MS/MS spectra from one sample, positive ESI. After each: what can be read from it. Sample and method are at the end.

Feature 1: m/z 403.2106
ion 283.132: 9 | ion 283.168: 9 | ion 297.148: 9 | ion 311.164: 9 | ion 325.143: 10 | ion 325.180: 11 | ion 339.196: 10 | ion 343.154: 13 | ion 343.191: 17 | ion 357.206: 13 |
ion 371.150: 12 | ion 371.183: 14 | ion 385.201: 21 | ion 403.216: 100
Losses from the precursor: CH4O to 371.183. Elutes at 8.1 min.

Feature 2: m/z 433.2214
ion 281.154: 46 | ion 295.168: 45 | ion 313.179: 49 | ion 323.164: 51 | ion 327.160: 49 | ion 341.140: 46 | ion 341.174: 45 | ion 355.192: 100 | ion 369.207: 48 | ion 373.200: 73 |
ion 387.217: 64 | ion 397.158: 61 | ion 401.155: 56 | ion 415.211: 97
Ion formula C24H33O7+; adduct and structure open. Elutes at 8.2 min.

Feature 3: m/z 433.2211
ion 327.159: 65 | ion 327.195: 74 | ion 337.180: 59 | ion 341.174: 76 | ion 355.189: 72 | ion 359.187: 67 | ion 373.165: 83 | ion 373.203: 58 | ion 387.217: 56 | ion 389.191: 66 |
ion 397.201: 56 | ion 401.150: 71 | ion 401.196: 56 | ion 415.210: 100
Ion formula C24H33O7+; adduct and structure open. Elutes at 8.1 min.

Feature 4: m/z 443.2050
ion 323.163: 64 = C21H23O3+ (C4H8O4 lost) | ion 337.178: 75 = C22H25O3+ (C3H6O4 lost) | ion 351.194: 58 = C23H27O3+ (C2H4O4 lost) | ion 355.190: 58 = C22H27O4+ (C3H4O3 lost) | ion 365.173: 65 = C23H25O4+ (C2H6O3 lost) | ion 365.211: 66 = C24H29O3+ (CH2O4 lost) | ion 379.226: 56 | ion 383.184: 90 = C23H27O5+ (C2H4O2 lost) | ion 397.198: 75 = C24H29O5+ (CH2O2 lost) | ion 397.238: 64 |
ion 399.215: 53 = C24H31O5+ (CO2 lost) | ion 411.178: 71 = C24H27O6+ (CH4O lost) | ion 425.187: 89 | ion 425.238: 100
Tentative composition C25H31O7+. Another ion of the same compound would help confirm this. Estimated probability 0.62. Elutes at 8.2 min.

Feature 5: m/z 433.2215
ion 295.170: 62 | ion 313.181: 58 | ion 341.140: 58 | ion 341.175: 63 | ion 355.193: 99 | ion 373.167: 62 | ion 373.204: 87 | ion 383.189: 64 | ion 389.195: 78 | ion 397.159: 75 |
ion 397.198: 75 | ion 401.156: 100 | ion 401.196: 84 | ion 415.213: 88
Tentative composition C24H33O7+. Elutes at 8.3 min.

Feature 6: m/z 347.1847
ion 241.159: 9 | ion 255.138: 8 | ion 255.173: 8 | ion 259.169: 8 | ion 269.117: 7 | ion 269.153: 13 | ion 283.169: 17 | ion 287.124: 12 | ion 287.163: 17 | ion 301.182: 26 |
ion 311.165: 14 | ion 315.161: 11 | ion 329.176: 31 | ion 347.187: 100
Losses from the precursor: C2H4O2 to 287.163, CH2O2 + H2O to 283.169. Elutes at 8.1 min.

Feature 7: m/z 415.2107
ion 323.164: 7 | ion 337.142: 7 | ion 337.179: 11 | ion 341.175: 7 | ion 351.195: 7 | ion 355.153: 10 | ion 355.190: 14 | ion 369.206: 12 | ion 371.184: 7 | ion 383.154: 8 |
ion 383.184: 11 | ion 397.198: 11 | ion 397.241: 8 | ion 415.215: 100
Losses from the precursor: CH4O to 383.184. Elutes at 8.2 min.

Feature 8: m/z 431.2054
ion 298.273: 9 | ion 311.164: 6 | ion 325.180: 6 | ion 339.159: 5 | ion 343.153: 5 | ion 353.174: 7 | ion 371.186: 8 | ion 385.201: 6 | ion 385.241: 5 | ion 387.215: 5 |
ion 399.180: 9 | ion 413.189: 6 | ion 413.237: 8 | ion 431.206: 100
C24H31O7+; most likely C24H30O7 as [M+H]+. No structure assigned. Elutes at 8.4 min.

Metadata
Source given for the study: environmental samples
MS platform: Q Exactive
Run details: material: deep seawater dissolved organic matter; setting: California Current Ecosystem, deep water (>500 m)
Title: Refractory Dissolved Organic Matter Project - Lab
